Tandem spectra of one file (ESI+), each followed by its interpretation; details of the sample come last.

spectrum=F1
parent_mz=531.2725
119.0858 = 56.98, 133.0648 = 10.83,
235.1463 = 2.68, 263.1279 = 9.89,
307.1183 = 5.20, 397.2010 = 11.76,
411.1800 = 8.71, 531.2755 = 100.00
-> Ion formula probably C33H39O6+. Another ion of the same compound would help confirm this. Confidence 0.87. Elutes at 3.1 min.

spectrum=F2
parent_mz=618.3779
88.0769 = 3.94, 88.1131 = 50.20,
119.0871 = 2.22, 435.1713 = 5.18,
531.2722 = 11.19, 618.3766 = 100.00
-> Low-mass fragments fit 88.1131 C5H14N+, 88.0769 C4H10NO+. Elutes at 3.1 min.

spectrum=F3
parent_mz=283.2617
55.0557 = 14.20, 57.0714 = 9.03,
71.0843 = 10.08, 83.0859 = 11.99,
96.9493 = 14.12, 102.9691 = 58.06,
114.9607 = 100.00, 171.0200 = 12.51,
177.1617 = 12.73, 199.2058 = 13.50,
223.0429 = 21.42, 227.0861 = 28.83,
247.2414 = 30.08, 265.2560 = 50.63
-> Precursor loses 2 H2O to 247.2414. Fragments: 247.2414 C18H31+, 199.2058 C13H27O+, 83.0859 C6H11+. The ion is C18H35O2+. Much of the strong signal is not assigned to this ion. Elutes at 3.1 min.

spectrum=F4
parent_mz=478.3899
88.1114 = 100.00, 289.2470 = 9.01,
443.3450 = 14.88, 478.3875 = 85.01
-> Ion formula probably C29H52NO4+. Confidence 0.85. Elutes at 3.1 min.

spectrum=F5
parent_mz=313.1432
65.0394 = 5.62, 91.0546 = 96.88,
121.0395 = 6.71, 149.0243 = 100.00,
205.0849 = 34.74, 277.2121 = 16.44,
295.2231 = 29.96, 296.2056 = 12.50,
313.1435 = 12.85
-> [M+H]+ of C19H20O4; probably Benzyl butyl phthalate, CCCCOC(=O)c1ccccc1C(=O)OCc1ccccc1 or a near isomer. Likely class: Benzene and substituted derivatives. A better scan would help confirm this. Confidence 0.80. Elutes at 3.1 min.
Structure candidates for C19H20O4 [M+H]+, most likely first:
- Benzyl butyl phthalate, CCCCOC(=O)c1ccccc1C(=O)OCc1ccccc1, p=0.80
- not listed, p=0.20

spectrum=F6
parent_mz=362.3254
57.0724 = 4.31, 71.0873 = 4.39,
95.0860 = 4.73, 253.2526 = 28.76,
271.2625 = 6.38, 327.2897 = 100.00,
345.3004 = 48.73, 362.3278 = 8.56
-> Precursor loses NH3 to 345.3004, H2O + NH3 to 327.2897. Assigned ions: 345.3004 C20H41O4+, 327.2897 C20H39O3+, 253.2526 C17H33O+. Probably MG 17:0, C20H40O4, as [M+NH4]+. Confidence 0.83. Elutes at 3.2 min.

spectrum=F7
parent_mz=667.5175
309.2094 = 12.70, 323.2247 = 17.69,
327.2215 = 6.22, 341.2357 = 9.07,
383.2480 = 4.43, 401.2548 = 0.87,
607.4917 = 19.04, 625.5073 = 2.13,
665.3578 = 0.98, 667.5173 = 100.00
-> Precursor loses C2H2O to 625.5073. Candidate ion formulas, none certain: C45H67N2O2+ (89% of fragment height). Elutes at 3.2 min.

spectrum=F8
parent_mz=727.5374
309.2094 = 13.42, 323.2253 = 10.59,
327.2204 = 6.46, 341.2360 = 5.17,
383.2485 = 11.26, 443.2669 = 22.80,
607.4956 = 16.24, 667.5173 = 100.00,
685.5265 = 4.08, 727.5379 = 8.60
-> Precursor loses C2H4O2 to 667.5173. Candidate ion formulas, none certain: C40H76N2O7P+ (97% of fragment height); C38H81O8P2+ (100% of fragment height). Elutes at 3.2 min.

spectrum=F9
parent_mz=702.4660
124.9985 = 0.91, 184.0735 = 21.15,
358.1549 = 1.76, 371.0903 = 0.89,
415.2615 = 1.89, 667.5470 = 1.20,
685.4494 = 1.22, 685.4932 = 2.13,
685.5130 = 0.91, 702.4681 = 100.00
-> Main product ions: 685.4494 C37H66O9P+, 415.2615 C22H40O5P+, 184.0735 C5H15NO4P+. A weak lead: PS O-31:3, C37H68NO9P, [M+H]+. Confidence 0.59. Elutes at 3.2 min.

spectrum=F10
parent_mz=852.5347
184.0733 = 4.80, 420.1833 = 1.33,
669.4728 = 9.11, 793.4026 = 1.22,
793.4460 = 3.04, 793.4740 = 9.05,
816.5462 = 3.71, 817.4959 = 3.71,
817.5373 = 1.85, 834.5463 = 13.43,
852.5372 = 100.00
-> Ion formula probably C44H80NNaO11P+. Elutes at 3.3 min.

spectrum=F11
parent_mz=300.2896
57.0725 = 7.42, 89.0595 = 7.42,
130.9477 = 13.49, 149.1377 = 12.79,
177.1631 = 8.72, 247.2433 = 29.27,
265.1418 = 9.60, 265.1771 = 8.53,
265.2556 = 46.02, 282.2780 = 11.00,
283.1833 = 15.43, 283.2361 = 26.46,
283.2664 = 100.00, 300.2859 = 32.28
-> The ion is C18H38NO2+. A better scan would help confirm this. Elutes at 3.4 min.

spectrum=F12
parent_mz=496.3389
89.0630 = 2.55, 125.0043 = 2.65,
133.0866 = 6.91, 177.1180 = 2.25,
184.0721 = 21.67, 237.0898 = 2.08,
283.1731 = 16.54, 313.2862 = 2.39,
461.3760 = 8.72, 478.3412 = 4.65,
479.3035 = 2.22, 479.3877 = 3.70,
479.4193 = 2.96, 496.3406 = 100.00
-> Ion formula probably C24H51NO7P+. A better scan would help confirm this. Elutes at 3.4 min.

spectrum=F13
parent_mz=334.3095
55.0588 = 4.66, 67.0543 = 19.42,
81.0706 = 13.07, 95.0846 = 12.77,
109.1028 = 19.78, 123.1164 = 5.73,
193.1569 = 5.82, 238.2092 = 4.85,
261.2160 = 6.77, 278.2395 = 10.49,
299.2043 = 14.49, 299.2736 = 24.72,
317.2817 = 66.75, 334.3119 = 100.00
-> Precursor loses H2O + NH3 to 299.2736. The ion is C22H40NO+. A better scan would help confirm this. Elutes at 3.5 min.

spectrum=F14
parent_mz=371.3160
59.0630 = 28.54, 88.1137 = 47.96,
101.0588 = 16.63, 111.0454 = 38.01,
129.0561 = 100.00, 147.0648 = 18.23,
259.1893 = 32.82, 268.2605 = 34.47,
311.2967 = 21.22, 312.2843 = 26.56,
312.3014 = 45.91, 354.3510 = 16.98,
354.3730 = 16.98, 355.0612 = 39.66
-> Precursor loses C2H4O2 to 311.2967. Elutes at 3.5 min.

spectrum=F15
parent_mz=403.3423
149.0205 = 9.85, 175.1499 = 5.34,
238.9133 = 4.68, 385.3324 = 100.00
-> Precursor loses H2O to 385.3324. C23H47O5+; most likely C23H46O5 as [M+H]+. No structure assigned. A better scan would help confirm this. Confidence 0.87. Elutes at 3.5 min.
Structure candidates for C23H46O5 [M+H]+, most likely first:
- [3-hydroxy-2,2-bis(hydroxymethyl)propyl] octadecanoate, CCCCCCCCCCCCCCCCCC(=O)OCC(CO)(CO)CO, p=0.17
- [2-hydroxy-3-(2-hydroxyethoxy)propyl] octadecanoate, CCCCCCCCCCCCCCCCCC(=O)OCC(O)COCCO, p=0.04
- CC(C)CCCCCCCCCCCCCCC(=O)OCC(CO)(CO)CO, p=0.04
- not listed, p=0.75

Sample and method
Organism or sample type: Rattus norvegicus
Treatment: ad libitum feeding
Material: plasma
Feeding state: Fast
Method: reversed phase LC-QTOF
Genotype: low capacity runner
Time: 52 weeks of diet
Title: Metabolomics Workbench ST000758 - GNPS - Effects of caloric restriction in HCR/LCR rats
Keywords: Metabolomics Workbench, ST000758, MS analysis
